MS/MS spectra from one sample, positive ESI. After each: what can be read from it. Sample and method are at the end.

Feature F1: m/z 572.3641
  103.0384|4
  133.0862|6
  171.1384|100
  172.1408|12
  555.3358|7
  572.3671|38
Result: Tentatively CCCCCCCC(=O)OCCOCCOCCOCCOCCOCCOCCOCCOCC(=O)O (C26H50O12, [M+NH4]+). (p = 0.68). RT = 5.0 min.
Structure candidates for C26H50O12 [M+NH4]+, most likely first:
68% CCCCCCCC(=O)OCCOCCOCCOCCOCCOCCOCCOCCOCC(=O)O
4% CCCCC(CC)C(=O)OCCOCCOCCOCCOCCOCCOCCOCCOCC(=O)O
28% not listed
Assigned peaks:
572.3671 C26H54NO12+ precursor
171.1384 C10H19O2+
103.0384 C4H7O3+

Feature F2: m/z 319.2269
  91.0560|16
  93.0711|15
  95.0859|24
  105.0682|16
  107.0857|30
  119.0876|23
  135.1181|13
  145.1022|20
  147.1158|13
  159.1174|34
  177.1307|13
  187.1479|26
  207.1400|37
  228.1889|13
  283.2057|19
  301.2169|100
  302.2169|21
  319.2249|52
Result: Losses from the precursor: H2O to 301.2169, 2 H2O to 283.2057. Low-mass fragments fit 159.1174 C12H15+, 107.0857 C8H11+, 95.0859 C7H11+. No formula scored well. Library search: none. RT = 4.6 min

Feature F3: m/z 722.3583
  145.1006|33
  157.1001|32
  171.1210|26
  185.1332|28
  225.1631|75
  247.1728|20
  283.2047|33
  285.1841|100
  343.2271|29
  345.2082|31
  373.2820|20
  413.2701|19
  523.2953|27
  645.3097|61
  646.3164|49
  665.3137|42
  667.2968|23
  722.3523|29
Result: Tentative composition C33H56NO16+. A better scan would help confirm this. RT = 5.4 min

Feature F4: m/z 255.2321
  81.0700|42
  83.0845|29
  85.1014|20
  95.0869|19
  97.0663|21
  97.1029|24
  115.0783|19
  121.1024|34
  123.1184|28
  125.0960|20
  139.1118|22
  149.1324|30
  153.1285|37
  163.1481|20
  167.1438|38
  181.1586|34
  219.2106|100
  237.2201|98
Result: Composition C16H31O2+; not identified further. A better scan would help confirm this. RT = 5.8 min

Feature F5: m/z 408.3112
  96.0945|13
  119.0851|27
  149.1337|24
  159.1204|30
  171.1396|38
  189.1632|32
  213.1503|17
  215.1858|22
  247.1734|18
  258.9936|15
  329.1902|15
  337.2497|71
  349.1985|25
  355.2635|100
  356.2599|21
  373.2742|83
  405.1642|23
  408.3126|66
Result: Composition C24H42NO4+; not identified further. RT = 5.4 min

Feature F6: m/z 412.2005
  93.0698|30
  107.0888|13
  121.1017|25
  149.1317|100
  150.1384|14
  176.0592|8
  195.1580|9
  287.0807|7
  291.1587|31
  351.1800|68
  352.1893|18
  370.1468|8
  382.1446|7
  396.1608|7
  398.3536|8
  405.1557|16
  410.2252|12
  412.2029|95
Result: Tentative composition C19H32NaO8+. What was isolated is the M+1 isotope of that ion. (p = 0.55). RT = 5.3 min

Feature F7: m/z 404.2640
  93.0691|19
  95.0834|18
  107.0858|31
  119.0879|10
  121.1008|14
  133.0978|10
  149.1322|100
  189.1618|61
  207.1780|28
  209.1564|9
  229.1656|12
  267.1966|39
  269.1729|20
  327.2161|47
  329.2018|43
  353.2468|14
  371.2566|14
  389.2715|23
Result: Ion C20H38NO7+, likely [M+NH4]+ of C20H34O7; structure open. A better scan would help confirm this. (p = 0.71). RT = 5.2 min.
Assigned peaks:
327.2161 C18H31O5+ (loss of C2H7NO2)
267.1966 C16H27O3+
149.1322 C11H17+
121.1008 C9H13+
107.0858 C8H11+
93.0691 C7H9+

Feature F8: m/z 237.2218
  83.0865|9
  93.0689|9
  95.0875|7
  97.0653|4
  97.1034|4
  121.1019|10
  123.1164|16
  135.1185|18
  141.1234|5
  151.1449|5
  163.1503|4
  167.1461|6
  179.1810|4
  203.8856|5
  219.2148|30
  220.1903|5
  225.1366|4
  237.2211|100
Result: Ion C16H29O+, likely [M+H]+ of C16H28O; structure open. RT = 5.8 min

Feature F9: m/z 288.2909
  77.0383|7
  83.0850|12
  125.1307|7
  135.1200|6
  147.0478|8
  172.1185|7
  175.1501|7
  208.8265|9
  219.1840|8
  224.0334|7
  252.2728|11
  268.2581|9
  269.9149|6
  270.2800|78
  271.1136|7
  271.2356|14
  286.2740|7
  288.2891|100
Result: Tentative composition C17H38NO2+. (p = 0.79). RT = 5.5 min.
Assigned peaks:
288.2891 C17H38NO2+ precursor
270.2800 C17H36NO+ (loss of H2O)
83.0850 C6H11+

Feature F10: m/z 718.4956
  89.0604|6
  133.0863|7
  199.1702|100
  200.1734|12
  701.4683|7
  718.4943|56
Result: Tentatively CCCCCCCCCC(=O)OCCOCCOCCOCCOCCOCCOCCOCCOCCOCCOCCOCCO (C34H68O14, [M+NH4]+). Likely class: Fatty Acyls. (p = 0.63). RT = 5.6 min.
Structure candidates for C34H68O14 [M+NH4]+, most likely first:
63% CCCCCCCCCC(=O)OCCOCCOCCOCCOCCOCCOCCOCCOCCOCCOCCOCCO
37% not listed
Assigned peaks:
718.4943 C34H72NO14+ precursor
701.4683 C34H69O14+ (loss of NH3)
199.1702 C12H23O2+
89.0604 C4H9O2+

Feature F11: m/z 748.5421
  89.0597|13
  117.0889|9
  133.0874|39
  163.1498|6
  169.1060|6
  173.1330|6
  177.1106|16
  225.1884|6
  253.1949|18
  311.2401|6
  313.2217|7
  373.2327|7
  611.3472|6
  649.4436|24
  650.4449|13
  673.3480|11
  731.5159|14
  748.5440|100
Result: Tentative composition C36H78NO14+. A better scan would help confirm this. RT = 5.9 min

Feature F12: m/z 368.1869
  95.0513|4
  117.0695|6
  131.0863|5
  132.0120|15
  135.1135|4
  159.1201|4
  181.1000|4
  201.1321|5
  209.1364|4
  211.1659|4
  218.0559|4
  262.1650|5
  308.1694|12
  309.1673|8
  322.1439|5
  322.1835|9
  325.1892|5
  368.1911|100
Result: Low-mass fragments fit 135.1135 C5H15N2O2+, 131.0863 C10H11+, 117.0695 C9H9+. No formula scored well. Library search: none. RT = 4.4 min

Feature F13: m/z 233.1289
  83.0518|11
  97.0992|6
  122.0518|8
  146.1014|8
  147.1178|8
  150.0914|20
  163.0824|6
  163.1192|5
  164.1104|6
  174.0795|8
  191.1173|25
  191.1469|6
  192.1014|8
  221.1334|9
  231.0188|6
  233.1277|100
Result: Tentative composition C13H17N2O2+. RT = 4.6 min

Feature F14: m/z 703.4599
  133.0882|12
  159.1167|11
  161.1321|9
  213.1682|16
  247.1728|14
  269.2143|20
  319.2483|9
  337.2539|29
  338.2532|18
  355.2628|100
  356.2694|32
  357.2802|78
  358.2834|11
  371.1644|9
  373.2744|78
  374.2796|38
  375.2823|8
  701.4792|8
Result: Low-mass fragments fit 161.1321 C12H17+, 159.1167 C12H15+. No formula scored well. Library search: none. RT = 5.4 min

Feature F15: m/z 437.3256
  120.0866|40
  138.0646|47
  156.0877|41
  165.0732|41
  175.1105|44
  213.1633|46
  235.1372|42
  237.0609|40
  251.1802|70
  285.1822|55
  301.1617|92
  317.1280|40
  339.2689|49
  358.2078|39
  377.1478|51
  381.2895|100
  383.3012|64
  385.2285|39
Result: Tentative composition C26H45O5+. A better scan would help confirm this. Some main peaks are unassigned, so the spectrum may be mixed. RT = 4.3 min

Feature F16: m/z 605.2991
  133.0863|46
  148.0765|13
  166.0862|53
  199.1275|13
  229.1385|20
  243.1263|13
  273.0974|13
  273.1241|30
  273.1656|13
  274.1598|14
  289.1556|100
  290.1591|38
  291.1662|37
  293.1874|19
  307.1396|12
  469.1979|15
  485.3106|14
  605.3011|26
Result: Ion C33H41N4O7+, likely [M+H]+ of C33H40N4O7; structure open. A better scan would help confirm this. (p = 0.75). RT = 4.5 min.
Assigned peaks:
605.3011 C33H41N4O7+ precursor
469.1979 C25H29N2O7+
307.1396 C14H19N4O4+
293.1874 C16H25N2O3+
291.1662 C11H23N4O5+
289.1556 C16H21N2O3+
274.1598 C20H20N+
273.1241 C15H17N2O3+
273.0974 C12H17O7+
243.1263 C15H17NO2+•
166.0862 C9H12NO2+
148.0765 C9H10NO+

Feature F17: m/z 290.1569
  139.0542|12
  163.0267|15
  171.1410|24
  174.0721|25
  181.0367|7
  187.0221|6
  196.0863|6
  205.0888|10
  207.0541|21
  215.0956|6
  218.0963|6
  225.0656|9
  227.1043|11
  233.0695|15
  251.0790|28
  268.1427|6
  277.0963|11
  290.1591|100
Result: No formula scored well. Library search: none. RT = 5.0 min

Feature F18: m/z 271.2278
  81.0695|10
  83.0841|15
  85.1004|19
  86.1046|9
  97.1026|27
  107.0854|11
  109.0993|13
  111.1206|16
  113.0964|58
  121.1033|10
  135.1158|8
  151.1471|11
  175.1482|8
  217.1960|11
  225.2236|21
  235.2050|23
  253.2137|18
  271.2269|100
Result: Tentative composition C16H31O3+. RT = 5.9 min

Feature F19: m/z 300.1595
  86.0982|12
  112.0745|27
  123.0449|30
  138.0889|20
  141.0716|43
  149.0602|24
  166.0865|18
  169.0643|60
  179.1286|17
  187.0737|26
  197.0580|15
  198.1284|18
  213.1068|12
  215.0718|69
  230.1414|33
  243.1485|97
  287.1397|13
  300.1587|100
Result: Tentative composition C18H22NO3+. RT = 4.3 min

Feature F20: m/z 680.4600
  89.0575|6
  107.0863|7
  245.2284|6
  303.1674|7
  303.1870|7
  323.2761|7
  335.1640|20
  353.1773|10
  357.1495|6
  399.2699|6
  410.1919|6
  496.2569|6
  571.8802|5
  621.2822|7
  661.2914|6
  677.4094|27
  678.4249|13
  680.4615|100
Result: Low-mass fragments fit 107.0863 C8H11+. No formula scored well. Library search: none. RT = 5.3 min

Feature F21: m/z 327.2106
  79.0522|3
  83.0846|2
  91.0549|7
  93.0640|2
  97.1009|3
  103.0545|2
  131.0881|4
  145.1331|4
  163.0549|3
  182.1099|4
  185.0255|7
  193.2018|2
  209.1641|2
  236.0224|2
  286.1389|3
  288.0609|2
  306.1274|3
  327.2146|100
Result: Low-mass fragments fit 163.0549 C13H7+, 103.0545 C8H7+, 97.1009 C7H13+, 91.0549 C7H7+. Often a marker: 91.0549 (benzyl or tropylium); isomers are possible. No formula scored well. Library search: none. RT = 5.5 min

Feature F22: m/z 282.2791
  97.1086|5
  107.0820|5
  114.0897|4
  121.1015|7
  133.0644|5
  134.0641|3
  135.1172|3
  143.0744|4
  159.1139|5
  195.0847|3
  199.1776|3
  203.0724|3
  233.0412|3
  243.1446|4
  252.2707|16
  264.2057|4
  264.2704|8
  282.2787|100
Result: Composition C18H36NO+; not identified further. RT = 5.7 min

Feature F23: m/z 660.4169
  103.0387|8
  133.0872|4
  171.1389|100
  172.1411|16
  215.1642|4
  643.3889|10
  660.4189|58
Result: Tentatively CCCCCCCC(=O)OCCOCCOCCOCCOCCOCCOCCOCCOCCOCCOCC(=O)O (C30H58O14, [M+NH4]+). (p = 0.70). RT = 5.0 min.
Structure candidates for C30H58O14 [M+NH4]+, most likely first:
70% CCCCCCCC(=O)OCCOCCOCCOCCOCCOCCOCCOCCOCCOCCOCC(=O)O
30% not listed
Assigned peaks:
660.4189 C30H62NO14+ precursor
643.3889 C30H59O14+ (loss of NH3)
215.1642 C12H23O3+
171.1389 C10H19O2+
103.0387 C4H7O3+

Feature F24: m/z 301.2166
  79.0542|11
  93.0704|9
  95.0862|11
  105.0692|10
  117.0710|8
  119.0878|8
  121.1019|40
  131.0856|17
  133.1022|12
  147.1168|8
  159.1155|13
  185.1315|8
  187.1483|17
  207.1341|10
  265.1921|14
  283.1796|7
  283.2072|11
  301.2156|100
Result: Losses from the precursor: H2O to 283.2072. Low-mass fragments fit 147.1168 C11H15+, 131.0856 C10H11+, 121.1019 C9H13+, 95.0862 C7H11+, 93.0704 C7H9+, 79.0542 C6H7+. No formula scored well. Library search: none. RT = 4.6 min

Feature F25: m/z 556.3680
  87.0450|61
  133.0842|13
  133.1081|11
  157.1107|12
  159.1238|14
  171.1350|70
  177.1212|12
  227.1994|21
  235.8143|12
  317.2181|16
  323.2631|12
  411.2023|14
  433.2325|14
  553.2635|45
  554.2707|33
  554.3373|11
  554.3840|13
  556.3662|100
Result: Low-mass fragments fit 159.1238 C6H15N4O+. No formula scored well. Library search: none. RT = 5.5 min

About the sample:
Species: Homo sapiens
MS platform: maXis
Study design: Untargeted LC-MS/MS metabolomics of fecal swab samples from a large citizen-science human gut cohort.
Material: feces
Extract: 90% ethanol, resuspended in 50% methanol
Project: AmericanGut3K dataset
Tags: Fecal
Repository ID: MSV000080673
